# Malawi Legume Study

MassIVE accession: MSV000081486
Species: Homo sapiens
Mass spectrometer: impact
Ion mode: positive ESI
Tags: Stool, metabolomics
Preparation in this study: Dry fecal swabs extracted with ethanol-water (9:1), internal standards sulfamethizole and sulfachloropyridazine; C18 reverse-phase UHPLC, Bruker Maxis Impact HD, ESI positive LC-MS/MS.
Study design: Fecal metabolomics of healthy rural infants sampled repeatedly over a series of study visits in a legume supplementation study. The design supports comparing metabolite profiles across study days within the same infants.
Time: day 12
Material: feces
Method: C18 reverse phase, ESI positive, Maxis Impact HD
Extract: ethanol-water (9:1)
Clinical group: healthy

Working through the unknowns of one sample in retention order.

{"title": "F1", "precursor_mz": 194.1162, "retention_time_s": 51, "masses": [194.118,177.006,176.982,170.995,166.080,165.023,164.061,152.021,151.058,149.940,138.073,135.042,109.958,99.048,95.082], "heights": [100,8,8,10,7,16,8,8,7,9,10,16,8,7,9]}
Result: The ion is C11H16NO2+. A better scan would help confirm this.

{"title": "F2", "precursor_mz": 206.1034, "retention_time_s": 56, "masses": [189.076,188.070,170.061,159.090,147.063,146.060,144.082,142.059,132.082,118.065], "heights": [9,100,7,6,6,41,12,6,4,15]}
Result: No formula scored well. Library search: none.

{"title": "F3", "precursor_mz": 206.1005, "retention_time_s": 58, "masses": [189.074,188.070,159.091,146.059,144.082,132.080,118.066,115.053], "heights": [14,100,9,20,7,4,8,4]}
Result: Low-mass fragments fit 144.082 C10H10N+, 118.066 C8H8N+. No formula scored well. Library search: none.

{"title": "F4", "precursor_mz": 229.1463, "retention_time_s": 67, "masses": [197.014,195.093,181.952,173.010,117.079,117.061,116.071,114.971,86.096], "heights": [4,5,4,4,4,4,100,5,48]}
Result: Low-mass fragments fit 86.096 C5H12N+. Possible markers: 86.096 (leucine or isoleucine immonium). No formula scored well. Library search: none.

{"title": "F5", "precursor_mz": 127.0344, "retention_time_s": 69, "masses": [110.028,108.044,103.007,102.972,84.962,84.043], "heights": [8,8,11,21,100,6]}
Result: Reads as inorganic or metal-containing ion. (p = 0.80)

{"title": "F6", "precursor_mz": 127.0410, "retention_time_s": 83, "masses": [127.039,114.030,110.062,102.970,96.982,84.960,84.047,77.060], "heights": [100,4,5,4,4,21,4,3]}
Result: Reads as inorganic or metal-containing ion. A better scan would help confirm this. (p = 0.71)

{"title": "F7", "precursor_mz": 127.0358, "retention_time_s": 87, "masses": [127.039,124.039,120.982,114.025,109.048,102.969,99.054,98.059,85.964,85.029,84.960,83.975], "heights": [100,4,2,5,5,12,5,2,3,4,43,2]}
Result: Reads as inorganic or metal-containing ion. A better scan would help confirm this. (p = 0.73)

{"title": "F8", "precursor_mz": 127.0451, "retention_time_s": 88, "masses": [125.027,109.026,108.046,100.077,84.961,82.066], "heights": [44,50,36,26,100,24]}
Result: Reads as inorganic or metal-containing ion. A better scan would help confirm this. (p = 0.56)

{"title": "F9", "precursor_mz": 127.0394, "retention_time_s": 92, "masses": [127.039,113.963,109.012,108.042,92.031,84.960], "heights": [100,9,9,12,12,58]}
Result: Tentative composition C6H7O3+.

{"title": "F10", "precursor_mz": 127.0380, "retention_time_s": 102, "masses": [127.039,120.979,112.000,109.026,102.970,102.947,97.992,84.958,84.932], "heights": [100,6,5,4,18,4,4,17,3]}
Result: Tentative composition C6H7O3+. A better scan would help confirm this.

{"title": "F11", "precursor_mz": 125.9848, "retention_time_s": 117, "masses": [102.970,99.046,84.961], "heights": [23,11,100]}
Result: Reads as inorganic or metal-containing ion. A better scan would help confirm this. (p = 0.58)

{"title": "F12", "precursor_mz": 585.3226, "retention_time_s": 117, "masses": [585.323,564.609,549.321,541.072,491.768,476.556,427.016,426.485,417.252,415.215,385.216,320.855,315.174,314.170,314.134,284.164,282.142,250.099,217.116,204.084,172.118,143.120], "heights": [68,7,8,7,8,8,11,8,8,19,8,7,19,100,7,8,7,9,25,7,7,16], "assignment": ["C26H45N6O9+ (precursor)","","","","","","","","","","","","","","","","C8H20N5O6+","C15H12N3O+","","","",""]}
Result: Ion C26H45N6O9+, likely [M+H]+ of C26H44N6O9; structure open. Likely class: Polypeptides. A better scan would help confirm this. (p = 0.84).
Candidates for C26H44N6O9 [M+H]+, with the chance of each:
  CC(N)C(=O)NC(C(=O)NC(C(=O)N1CCCC1C(=O)N1CCCC1C(=O)NC(C(=O)O)C(C)O)C(C)O)C(C)C (in silico), p=0.12
  something else, p=0.88

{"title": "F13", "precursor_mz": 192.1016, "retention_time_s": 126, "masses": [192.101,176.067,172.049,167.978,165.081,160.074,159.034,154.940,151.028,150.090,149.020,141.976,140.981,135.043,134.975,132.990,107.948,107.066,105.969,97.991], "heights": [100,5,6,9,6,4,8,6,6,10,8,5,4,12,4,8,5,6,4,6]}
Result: The ion is C11H14NO2+. A better scan would help confirm this.

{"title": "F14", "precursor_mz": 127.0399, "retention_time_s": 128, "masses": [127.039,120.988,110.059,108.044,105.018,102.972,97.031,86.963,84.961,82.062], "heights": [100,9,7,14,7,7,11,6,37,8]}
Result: Tentative composition C6H7O3+. A better scan would help confirm this.

{"title": "F15", "precursor_mz": 577.3313, "retention_time_s": 132, "masses": [577.334,549.016,520.320,511.802,506.316,463.274,431.856,421.926,409.895,366.221,365.216,365.180,360.062,266.151,213.123,204.088,195.113,181.104,170.098,169.095,141.102,116.069], "heights": [100,11,9,9,14,10,11,14,11,10,41,9,12,39,19,10,12,12,9,44,30,11], "assignment": ["C28H45N6O7+ (precursor)","","","","","","","","","","C13H29N6O6+","C12H25N6O7+","","C13H20N3O3+","","","C10H15N2O2+","","","","C7H13N2O+",""]}
Result: Ion C28H45N6O7+, likely [M+H]+ of C28H44N6O7; structure open. Likely class: Polypeptides. A better scan would help confirm this. (p = 0.82).
Candidates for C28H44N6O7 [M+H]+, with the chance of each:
  CC(N)C(=O)N1CCCC1C(=O)N1CCCC1C(=O)NC(C(=O)N1CCCC1C(=O)N1CCCC1C(=O)O)C(C)C (in silico), p=0.15
  something else, p=0.85

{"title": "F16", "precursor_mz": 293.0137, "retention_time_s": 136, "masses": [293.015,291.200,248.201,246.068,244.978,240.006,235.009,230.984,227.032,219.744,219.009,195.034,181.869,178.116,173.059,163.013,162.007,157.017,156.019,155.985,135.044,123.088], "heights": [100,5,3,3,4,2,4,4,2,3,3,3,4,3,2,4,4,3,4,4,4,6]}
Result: Tentative composition C9H10N4NaO2S2+. A better scan would help confirm this.

{"title": "F17", "precursor_mz": 678.3790, "retention_time_s": 136, "masses": [678.382,634.543,608.262,597.014,563.997,505.284,503.078,494.164,443.042,436.484,365.222,337.216,315.178,314.167,313.121,297.160,271.033,266.139,217.134,169.098,163.050,141.100], "heights": [100,9,10,15,9,15,8,13,9,13,11,12,15,65,9,9,9,10,13,28,8,14], "assignment": ["C32H52N7O9+ (precursor)","","","","","","","C19H24N7O9+ loss of C13H28","","","","","","","","C18H21N2O2+","C8H7N4O7+","","C13H17N2O+","C8H13N2O2+","C8H7N2O2+",""]}
Result: Tentative composition C32H52N7O9+. A better scan would help confirm this. (p = 0.60).
Candidates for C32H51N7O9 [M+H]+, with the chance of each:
  CC(N)C(=O)N1CCCC1C(=O)N1CCCC1C(=O)NC(C(=O)N1CCCC1C(=O)N1CCCC1C(=O)NC(C(=O)O)C(C)O)C(C)C (in silico), p=0.11
  something else, p=0.89

{"title": "F18", "precursor_mz": 660.3722, "retention_time_s": 137, "masses": [660.372,623.956,580.999,517.314,506.296,448.261,442.866,434.074,388.682,345.007,316.054,294.182,271.046,266.183,256.974,253.996,252.133,213.123,195.121,155.083,127.087,126.055], "heights": [100,8,12,6,7,22,7,6,6,8,7,10,7,9,11,7,9,17,7,13,12,12], "assignment": ["C32H50N7O8+ (precursor)","","","","","","","","","","C9H10N5O8+","C15H24N3O3+","","C9H24N5O4+","","","","C10H17N2O3+","","C7H11N2O2+","C6H11N2O+","C6H8NO2+"]}
Result: Ion C32H50N7O8+, likely [M+H]+ of C32H49N7O8; structure open. Likely class: Polypeptides. A better scan would help confirm this. (p = 0.85).
Candidates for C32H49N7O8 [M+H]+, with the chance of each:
  CC(C)C(NC(=O)C1CCCN1C(=O)C1CCCN1C(=O)C1CCCN1C(=O)CN)C(=O)N1CCCC1C(=O)N1CCCC1C(=O)O (in silico), p=0.12
  something else, p=0.88

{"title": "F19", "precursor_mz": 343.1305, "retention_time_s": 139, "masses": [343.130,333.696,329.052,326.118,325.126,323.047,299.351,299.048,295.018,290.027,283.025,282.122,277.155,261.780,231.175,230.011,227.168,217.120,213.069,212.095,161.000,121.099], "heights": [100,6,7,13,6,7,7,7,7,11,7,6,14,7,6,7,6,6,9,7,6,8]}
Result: Tentative composition C18H19N2O5+. A better scan would help confirm this.

{"title": "F20", "precursor_mz": 302.1496, "retention_time_s": 143, "masses": [302.151,286.125,285.124,282.193,279.087,274.121,258.929,257.131,239.116,218.064,171.081,170.059,159.091,159.066,142.055,132.082,130.089,130.067,121.100,117.051,116.071,115.059], "heights": [14,18,71,6,7,7,7,7,7,11,8,22,100,7,11,22,7,14,8,8,17,13], "assignment": ["C16H20N3O3+ (precursor)","","C16H17N2O3+ loss of NH3","","","C14H16N3O3+ loss of C2H4","","C15H17N2O2+ loss of CH3NO","","","C12H11O+ loss of C4H9N3O2","C11H8NO+ loss of C5H12N2O2","C10H11N2+ loss of C6H9NO3","","","C9H10N+ loss of C7H10N2O3","","C9H8N+ loss of C7H12N2O3","","","C5H10NO2+ loss of C11H10N2O",""]}
Result: Likely trp-pro, NC(Cc1c[nH]c2ccccc12)C(=O)N1CCCC1C(=O)O or a close isomer (C16H19N3O3, [M+H]+). Likely class: Carboxylic acids and derivatives. (p = 0.87).
Candidates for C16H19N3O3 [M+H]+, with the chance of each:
  trp-pro, NC(Cc1c[nH]c2ccccc12)C(=O)N1CCCC1C(=O)O, p=0.87
  something else, p=0.13

{"title": "F21", "precursor_mz": 493.2796, "retention_time_s": 151, "masses": [493.281,487.133,464.256,456.451,413.110,396.288,277.814,267.057,266.092,265.087,257.968,255.055,253.073,251.069,229.202,198.167,178.071,155.118,129.144,120.056,119.052,98.099], "heights": [100,3,3,3,3,3,3,3,3,15,3,3,3,7,6,3,3,7,3,4,3,3], "assignment": ["C28H37N4O4+ (precursor)","","C27H34N3O4+ loss of CH3N","","","","","","","C17H13O3+","","","C13H9N4O2+","","C11H25N4O+","","","C8H15N2O+","","C6H6N3+","",""]}
Result: [M+H]+ of C28H36N4O4; a weak lead is O=C1C2c3cc(ccc3OC2c2ccc(O)cc2)C2CC(O)=NCCCN1CCCCNCCCN2 or something close to it. A better scan would help confirm this. (p = 0.51).
Candidates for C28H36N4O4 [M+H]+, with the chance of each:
  O=C1C2c3cc(ccc3OC2c2ccc(O)cc2)C2CC(O)=NCCCN1CCCCNCCCN2, p=0.34
  O=C1CC2NCCCNCCCCN(CCCN1)C(=O)C1c3c(cccc32)OC1c1ccc(O)cc1, p=0.10
  O=C1CC2NCCCNCCCCN(CCCN1)C(=O)C=Cc1ccc(O)c(c1)Oc1ccc2cc1, p=0.05
  something else, p=0.51

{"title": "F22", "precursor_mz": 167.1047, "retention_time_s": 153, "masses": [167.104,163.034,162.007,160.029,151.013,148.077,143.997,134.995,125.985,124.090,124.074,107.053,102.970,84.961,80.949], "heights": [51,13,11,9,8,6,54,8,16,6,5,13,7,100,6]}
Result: Reads as inorganic or metal-containing ion. A better scan would help confirm this. (p = 0.75)
